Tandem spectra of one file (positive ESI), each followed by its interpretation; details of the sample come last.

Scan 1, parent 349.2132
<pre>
347.187 ... 122
311.164 ... 36
289.186 ... 47
239.126 ... 36
225.133 ... 71
224.129 ... 493 C12H18NO3+
213.092 ... 34
209.152 ... 34
208.125 ... 49
207.124 ... 39
206.118 ... 999
188.105 ... 35
180.102 ... 224 C10H14NO2+
167.090 ... 52
166.086 ... 250 C9H12NO2+
164.107 ... 520 C10H14NO+
161.056 ... 36
151.037 ... 38
147.043 ... 79 C9H7O2+
146.095 ... 91
133.074 ... 37
132.080 ... 147 C9H10N+
126.091 ... 116 C7H12NO+
122.097 ... 137
121.089 ... 38
105.070 ... 39
84.085 ... 39
83.085 ... 90 C6H11+
</pre>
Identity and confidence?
Ion formula probably C19H29N2O4+. A better scan would help confirm this. Observed at 160 s.

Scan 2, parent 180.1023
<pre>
180.102 ... 999 C10H14NO2+ (precursor)
166.086 ... 10 C9H12NO2+ (CH2 lost)
162.092 ... 39
149.041 ... 9
147.063 ... 12
138.092 ... 133 C8H12NO+ (C2H2O lost)
137.115 ... 7
137.061 ... 7
136.110 ... 20
135.103 ... 24
134.094 ... 40
122.091 ... 26
121.088 ... 177 C8H11N+•
120.080 ... 192 C8H10N+ (C2H4O2 lost)
119.088 ... 9
110.093 ... 21
108.075 ... 9
107.071 ... 13
106.065 ... 31 C7H8N+ (C3H6O2 lost)
105.057 ... 6
95.072 ... 5
</pre>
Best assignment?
The ion is C10H14NO2+. A better scan would help confirm this. Observed at 160 s.

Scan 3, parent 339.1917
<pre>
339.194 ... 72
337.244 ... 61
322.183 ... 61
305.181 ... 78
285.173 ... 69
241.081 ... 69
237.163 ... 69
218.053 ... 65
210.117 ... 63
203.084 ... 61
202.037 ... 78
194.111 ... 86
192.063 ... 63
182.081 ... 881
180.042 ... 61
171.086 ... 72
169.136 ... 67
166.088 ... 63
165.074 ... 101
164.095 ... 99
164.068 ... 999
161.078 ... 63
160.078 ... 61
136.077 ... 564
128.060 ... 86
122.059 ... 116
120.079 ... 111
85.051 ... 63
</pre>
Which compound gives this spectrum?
Unassigned. Observed at 166 s.

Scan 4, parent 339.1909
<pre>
247.117 ... 21
236.070 ... 24
183.082 ... 41
182.081 ... 433 C9H12NO3+
182.044 ... 23
169.096 ... 28
165.075 ... 62
164.070 ... 999 C9H10NO2+
146.093 ... 21
137.079 ... 40
136.076 ... 632 C8H10NO+
126.090 ... 43 C7H12NO+
126.055 ... 21
124.071 ... 34
83.085 ... 32
</pre>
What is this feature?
Ion formula probably C17H27N2O5+. This ion alone may not settle the call. Observed at 164 s.

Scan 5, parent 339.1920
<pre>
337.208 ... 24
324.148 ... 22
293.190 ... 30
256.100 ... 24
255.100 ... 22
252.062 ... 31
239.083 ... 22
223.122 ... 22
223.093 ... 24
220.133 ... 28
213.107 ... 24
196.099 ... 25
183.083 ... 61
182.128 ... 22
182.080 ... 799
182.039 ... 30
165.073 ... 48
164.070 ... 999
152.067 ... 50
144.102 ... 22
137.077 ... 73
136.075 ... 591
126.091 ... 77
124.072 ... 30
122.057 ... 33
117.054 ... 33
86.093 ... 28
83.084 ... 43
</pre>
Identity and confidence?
By mass alone: 126.091 C7H12NO+. Formula candidates: C17H27N2O5+ (62% of fragment height). Observed at 163 s.

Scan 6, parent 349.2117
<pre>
349.215 ... 80 C19H29N2O4+ (precursor)
347.198 ... 56
347.170 ... 64
305.146 ... 70
289.196 ... 109
255.102 ... 61
225.130 ... 193
224.127 ... 567 C12H18NO3+
208.132 ... 66 C12H18NO2+
207.120 ... 102
206.116 ... 999 C12H16NO2+
180.100 ... 151
166.086 ... 419 C9H12NO2+
165.117 ... 108
164.106 ... 606 C10H14NO+
164.071 ... 147 C9H10NO2+
162.090 ... 57 C10H12NO+
146.103 ... 68
136.075 ... 112 C8H10NO+
132.082 ... 142
126.091 ... 65 C7H12NO+
122.097 ... 97 C8H12N+
121.091 ... 74
120.080 ... 96 C8H10N+
119.083 ... 72
114.057 ... 68
110.097 ... 57
105.067 ... 77
</pre>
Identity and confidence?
Ion C19H29N2O4+, likely [M+H]+ of C19H28N2O4; structure open. Observed at 169 s.

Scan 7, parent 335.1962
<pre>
335.191 ... 65 C18H27N2O4+ (precursor)
221.142 ... 69
211.114 ... 151
210.113 ... 999 C11H16NO3+
205.096 ... 53 C11H13N2O2+
193.107 ... 56
192.101 ... 828 C11H14NO2+
183.110 ... 50
182.086 ... 103
180.100 ... 141 C10H14NO2+
166.089 ... 73
164.070 ... 172 C9H10NO2+
150.091 ... 248 C9H12NO+
150.039 ... 37
149.071 ... 40
146.097 ... 72
136.077 ... 146
133.089 ... 114 C9H11N+•
132.079 ... 144
130.084 ... 65
130.065 ... 144 C9H8N+
123.100 ... 58
122.097 ... 139
118.066 ... 42
112.074 ... 45
108.041 ... 71
105.068 ... 50
83.086 ... 164 C6H11+
</pre>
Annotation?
Ion C18H27N2O4+, likely [M+H]+ of C18H26N2O4; structure open. Observed at 165 s.

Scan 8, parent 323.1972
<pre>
321.172 ... 122
306.196 ... 86
305.188 ... 575
305.145 ... 81
295.150 ... 133
295.125 ... 131
294.160 ... 101
287.115 ... 81
252.108 ... 83
245.165 ... 176
244.079 ... 86
209.133 ... 97 C16H17+
196.098 ... 110
180.101 ... 800 C10H14NO2+
169.100 ... 126 C13H13+
168.102 ... 999 C9H14NO2+
167.085 ... 171 C13H11+
166.089 ... 280
165.070 ... 81 C13H9+
163.125 ... 86
156.105 ... 320
138.089 ... 196
121.085 ... 126 C5H13O3+
120.081 ... 156 C8H10N+
108.079 ... 785 C7H10N+
96.073 ... 101
96.044 ... 79 C5H6NO+
94.065 ... 124 C6H8N+
</pre>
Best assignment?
Ion formula probably C17H27N2O4+. This ion alone may not settle the call. Observed at 165 s.

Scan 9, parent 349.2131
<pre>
349.213 ... 207 C19H29N2O4+ (precursor)
347.188 ... 65
290.195 ... 22
289.193 ... 80
226.136 ... 21
225.132 ... 119
224.129 ... 999
207.120 ... 86
206.118 ... 958 C12H16NO2+
204.103 ... 20
196.090 ... 21
193.051 ... 30
180.103 ... 104
166.086 ... 258 C9H12NO2+
165.110 ... 37
164.107 ... 349 C10H14NO+
154.085 ... 22
147.105 ... 20
147.044 ... 32
146.094 ... 31
133.064 ... 29
132.082 ... 46
126.091 ... 70 C7H12NO+
122.095 ... 36
121.088 ... 52
120.080 ... 31
86.097 ... 24
83.086 ... 38
</pre>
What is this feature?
Ion formula probably C19H29N2O4+. A better scan would help confirm this. Observed at 161 s.

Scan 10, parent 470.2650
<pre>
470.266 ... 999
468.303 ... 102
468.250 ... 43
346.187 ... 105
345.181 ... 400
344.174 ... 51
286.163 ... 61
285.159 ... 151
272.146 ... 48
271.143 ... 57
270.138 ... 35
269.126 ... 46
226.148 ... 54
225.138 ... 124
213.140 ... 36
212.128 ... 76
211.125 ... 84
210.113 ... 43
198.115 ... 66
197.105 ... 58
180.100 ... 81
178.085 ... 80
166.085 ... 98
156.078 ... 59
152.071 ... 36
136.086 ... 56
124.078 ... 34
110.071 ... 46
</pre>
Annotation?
By mass alone: 152.071 C8H10NO2+, 136.086 C7H10N3+. Observed at 166 s.

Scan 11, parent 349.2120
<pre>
349.213 ... 363 C19H29N2O4+ (precursor)
347.187 ... 57
347.155 ... 47
335.198 ... 21
334.214 ... 39
331.189 ... 22
289.192 ... 69 C17H25N2O2+ (C2H4O2 lost)
286.114 ... 23
285.112 ... 41
225.133 ... 161
224.128 ... 999 C12H18NO3+
210.112 ... 22
208.097 ... 24
207.122 ... 71
206.117 ... 786 C12H16NO2+
196.095 ... 110 C10H14NO3+
180.102 ... 140 C10H14NO2+
173.129 ... 21
166.086 ... 230 C9H12NO2+
165.110 ... 22
164.107 ... 280 C10H14NO+
154.086 ... 22
148.076 ... 20
146.093 ... 21
127.091 ... 23
126.093 ... 28
84.082 ... 21
</pre>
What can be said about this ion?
Ion formula probably C19H29N2O4+. A better scan would help confirm this. Observed at 162 s.

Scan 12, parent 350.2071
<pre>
348.174 ... 399
250.150 ... 270
229.146 ... 426 C15H19NO+•
224.128 ... 651 C12H18NO3+
224.091 ... 999 C11H14NO4+
213.099 ... 270 C10H15NO4+•
206.083 ... 293
192.103 ... 247
181.101 ... 206 C14H13+
180.102 ... 280 C10H14NO2+
172.071 ... 252 C6H10N3O3+
169.095 ... 234
166.083 ... 270
162.084 ... 417
158.100 ... 211
157.133 ... 477 C8H17N2O+
156.080 ... 234 C11H10N+
150.090 ... 312 C9H12NO+
147.042 ... 307 C7H5N3O+•
145.075 ... 206 C9H9N2+
139.111 ... 257 C9H15O+
133.078 ... 229
126.092 ... 697 C7H12NO+
125.065 ... 270
120.080 ... 403 C8H10N+
91.053 ... 220 C7H7+
86.096 ... 486 C5H12N+
84.083 ... 225
</pre>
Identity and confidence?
Ion C18H28N3O4+, likely [M+H]+ of C18H27N3O4; structure open. A better scan would help confirm this. Observed at 157 s.
Structure candidates for C18H27N3O4 [M+H]+, most likely first: Leu-Ala-Phe, CC(C)CC(N)C(=O)NC(C)C(=O)NC(Cc1ccccc1)C(=O)O 9%; Ala-Leu-Phe, CC(C)CC(NC(=O)C(C)N)C(=O)NC(Cc1ccccc1)C(=O)O 8%; Ala-Ile-Phe, CCC(C)C(NC(=O)C(C)N)C(=O)NC(Cc1ccccc1)C(=O)O 6%; Ile-Ala-Phe, CCC(C)C(N)C(=O)NC(C)C(=O)NC(Cc1ccccc1)C(=O)O 4%; other 73%

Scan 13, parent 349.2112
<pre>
349.211 ... 99 C19H29N2O4+ (precursor)
289.192 ... 120
226.136 ... 21
225.131 ... 103
224.127 ... 642 C12H18NO3+
207.121 ... 104
206.117 ... 999 C12H16NO2+
196.098 ... 35
194.079 ... 23
188.107 ... 25
180.102 ... 166 C10H14NO2+
167.090 ... 50
166.085 ... 246 C9H12NO2+
165.113 ... 40
164.106 ... 462 C10H14NO+
148.075 ... 24
146.093 ... 97
134.097 ... 35
133.083 ... 58
132.079 ... 127
126.090 ... 68
122.096 ... 150 C8H12N+
122.060 ... 21
121.088 ... 103 C8H11N+•
120.087 ... 31
83.084 ... 67 C6H11+
</pre>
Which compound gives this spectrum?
Ion C19H29N2O4+, likely [M+H]+ of C19H28N2O4; structure open. A better scan would help confirm this. Observed at 167 s.

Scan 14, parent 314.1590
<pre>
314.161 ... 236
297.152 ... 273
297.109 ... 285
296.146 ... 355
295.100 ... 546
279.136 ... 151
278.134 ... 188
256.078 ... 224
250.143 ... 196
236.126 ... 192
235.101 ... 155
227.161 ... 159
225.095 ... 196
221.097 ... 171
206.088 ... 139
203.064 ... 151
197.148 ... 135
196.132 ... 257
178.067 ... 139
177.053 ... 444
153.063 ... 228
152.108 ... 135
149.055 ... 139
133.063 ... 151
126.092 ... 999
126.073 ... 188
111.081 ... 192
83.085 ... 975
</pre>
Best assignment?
Precursor loses CH2O2 + H2O to 250.143, C8H13NO5 to 111.081. By mass alone: 83.085 C6H11+. Observed at 163 s.

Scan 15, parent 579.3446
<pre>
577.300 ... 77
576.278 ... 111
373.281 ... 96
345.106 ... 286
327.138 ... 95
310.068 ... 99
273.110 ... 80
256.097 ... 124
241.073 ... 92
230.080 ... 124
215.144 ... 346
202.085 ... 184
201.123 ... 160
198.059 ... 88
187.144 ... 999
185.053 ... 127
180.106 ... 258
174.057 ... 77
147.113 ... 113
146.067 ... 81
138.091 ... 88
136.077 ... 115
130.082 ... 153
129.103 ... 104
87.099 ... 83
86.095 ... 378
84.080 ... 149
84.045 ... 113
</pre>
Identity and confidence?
By mass alone: 138.091 C8H12NO+, 129.103 C6H13N2O+, 86.095 C5H12N+, 84.080 C5H10N+. Possible markers: 86.095 (leucine or isoleucine immonium). Observed at 160 s.

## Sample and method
Sample origin: Homo sapiens
Instrument: maXis
This injection: method: reverse phase C18, ESI positive, maXis II; clinical group: healthy; extract: methanol-water (1:1); material: feces
Title: twin study
Keywords: fecal, NAFLD, twins
Accession: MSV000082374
